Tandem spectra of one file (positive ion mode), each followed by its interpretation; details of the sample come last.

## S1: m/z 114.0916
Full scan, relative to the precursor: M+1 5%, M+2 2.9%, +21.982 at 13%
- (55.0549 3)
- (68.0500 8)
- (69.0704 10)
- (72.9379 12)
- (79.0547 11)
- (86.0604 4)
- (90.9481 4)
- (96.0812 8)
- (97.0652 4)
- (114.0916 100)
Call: [M+H]+ of C6H11NO; best candidate, uncertain: Caprolactam, OC1=NCCCCC1. RT = 3.2 min Energy setting: 57.
Candidates, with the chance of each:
- Caprolactam, OC1=NCCCCC1 as [M+H]+ (0.67)
- Aminocaproic acid, NCCCCCC(=O)O as [M+H-H2O]+ (0.04)
- not listed (0.29)
Fragment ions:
- 55.0549 C4H7+
- 68.0500 C4H6N+
- 69.0704 C5H9+
- 79.0547 C6H7+
- 86.0604 C4H8NO+
- 96.0812 C6H10N+
- 97.0652 C6H9O+
- 114.0916 precursor

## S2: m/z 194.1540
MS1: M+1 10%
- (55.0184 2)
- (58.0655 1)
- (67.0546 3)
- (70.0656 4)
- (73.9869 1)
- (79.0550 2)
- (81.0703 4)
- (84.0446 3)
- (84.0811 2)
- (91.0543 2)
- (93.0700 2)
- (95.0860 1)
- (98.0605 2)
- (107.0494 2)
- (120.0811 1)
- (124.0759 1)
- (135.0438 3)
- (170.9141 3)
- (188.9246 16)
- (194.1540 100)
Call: The ion is C12H20NO+. RT = 3.2 min Energy setting: 57.
Fragment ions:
- 55.0184 C3H3O+
- 58.0655 C3H8N+
- 67.0546 C5H7+
- 70.0656 C4H8N+
- 79.0550 C6H7+
- 81.0703 C6H9+
- 84.0446 C4H6NO+
- 84.0811 C5H10N+
- 91.0543 C7H7+
- 93.0700 C7H9+
- 95.0860 C7H11+
- 98.0605 C5H8NO+
- 107.0494 C7H7O+
- 120.0811 C8H10N+
- 124.0759 C7H10NO+
- 194.1540 precursor

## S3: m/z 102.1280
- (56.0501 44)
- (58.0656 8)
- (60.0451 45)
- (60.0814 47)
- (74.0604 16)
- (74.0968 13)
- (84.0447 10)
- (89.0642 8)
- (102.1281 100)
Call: The ion is C6H16N+. The spectrum may be mixed. RT = 3.2 min Energy setting: 57.

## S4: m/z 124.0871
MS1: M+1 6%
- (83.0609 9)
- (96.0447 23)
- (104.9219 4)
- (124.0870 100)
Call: The ion is C6H10N3+. A better scan would help confirm this. RT = 3.2 min Energy setting: 57.

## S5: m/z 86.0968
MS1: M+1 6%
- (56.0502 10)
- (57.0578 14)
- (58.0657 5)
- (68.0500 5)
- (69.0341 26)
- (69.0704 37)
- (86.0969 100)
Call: Likely formula C5H11N ([M+H]+, ion C5H12N+). RT = 3.2 min Energy setting: 57.
Candidates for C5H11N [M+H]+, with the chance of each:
- pentan-2-imine, CCCC(C)=N (0.15)
- Piperidine, C1CCNCC1 (0.10)
- not listed (0.75)
Fragment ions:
- 56.0502 C3H6N+
- 58.0657 C3H8N+
- 69.0704 C5H9+
- 86.0969 precursor

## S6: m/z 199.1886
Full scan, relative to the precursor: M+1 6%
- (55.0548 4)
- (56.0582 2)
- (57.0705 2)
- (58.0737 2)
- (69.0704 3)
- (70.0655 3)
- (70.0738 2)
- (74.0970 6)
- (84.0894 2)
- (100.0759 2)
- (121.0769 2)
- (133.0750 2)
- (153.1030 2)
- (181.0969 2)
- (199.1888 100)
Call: Likely Azacyclotridecan-2-one, O=C1CCCCCCCCCCCN1 (C12H23NO, [M+H]+). The selected precursor is its M+1 isotope peak. RT = 3.2 min Energy setting: 57.

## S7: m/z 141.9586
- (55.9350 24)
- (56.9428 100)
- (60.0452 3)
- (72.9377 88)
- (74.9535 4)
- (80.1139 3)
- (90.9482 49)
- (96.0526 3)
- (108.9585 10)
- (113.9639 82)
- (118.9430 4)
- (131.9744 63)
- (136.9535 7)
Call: Reads as inorganic or metal-containing ion. RT = 3.2 min Energy setting: 57.

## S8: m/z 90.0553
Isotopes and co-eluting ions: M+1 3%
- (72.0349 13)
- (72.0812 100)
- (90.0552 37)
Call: The ion is C3H8NO2+. A better scan would help confirm this. Some main peaks are unassigned, so the spectrum may be mixed. RT = 3.2 min Energy setting: 57.

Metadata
Mass spectrometer: Thermo Q Exactive HF hybrid Orbitrap
Medium: Brain Heart Infusion
Run type: medium control
Dose: 20 µM
Material: bacterial growth medium
Treatment: Memantinehydrochloride
Sample: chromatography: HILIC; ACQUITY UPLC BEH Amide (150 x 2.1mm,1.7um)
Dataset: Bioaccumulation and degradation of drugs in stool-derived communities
